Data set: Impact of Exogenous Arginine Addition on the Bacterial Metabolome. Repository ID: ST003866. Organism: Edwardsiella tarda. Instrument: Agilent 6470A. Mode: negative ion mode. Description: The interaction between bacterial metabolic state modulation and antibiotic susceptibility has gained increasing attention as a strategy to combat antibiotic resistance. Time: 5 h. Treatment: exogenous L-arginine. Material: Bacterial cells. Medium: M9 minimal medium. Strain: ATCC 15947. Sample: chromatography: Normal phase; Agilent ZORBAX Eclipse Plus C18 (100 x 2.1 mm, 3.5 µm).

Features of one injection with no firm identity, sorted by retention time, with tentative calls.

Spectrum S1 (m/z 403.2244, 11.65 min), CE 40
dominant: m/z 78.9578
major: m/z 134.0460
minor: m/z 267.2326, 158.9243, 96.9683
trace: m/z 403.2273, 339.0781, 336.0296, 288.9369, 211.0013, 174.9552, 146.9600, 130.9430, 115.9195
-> Tentative composition C20H36O6P-. The spectrum may be mixed.
Fragment ions: 78.9578 O3P-; 96.9683 H2O4P-; 267.2326 C17H31O2- (loss of C3H5O4P); 403.2273 precursor
Possible structures for C20H37O6P [M-H]- (probability): CCCCCCC1CC1CCCCCCCC(=O)OCC1COP(=O)(O)O1 (16%); CCCCCCCC=CCCCCCCCC(=O)OCC1COP(=O)(O)O1 (in silico) (5%); not listed (79%)

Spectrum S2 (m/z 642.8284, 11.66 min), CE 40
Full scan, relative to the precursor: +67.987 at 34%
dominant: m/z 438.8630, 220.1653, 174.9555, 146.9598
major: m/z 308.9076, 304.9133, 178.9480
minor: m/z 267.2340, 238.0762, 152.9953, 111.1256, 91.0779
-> Reads as inorganic or metal-containing ion.

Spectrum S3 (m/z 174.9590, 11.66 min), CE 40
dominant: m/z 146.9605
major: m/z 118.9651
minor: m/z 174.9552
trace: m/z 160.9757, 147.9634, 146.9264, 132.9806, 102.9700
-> Reads as inorganic or metal-containing ion. The spectrum may be mixed.
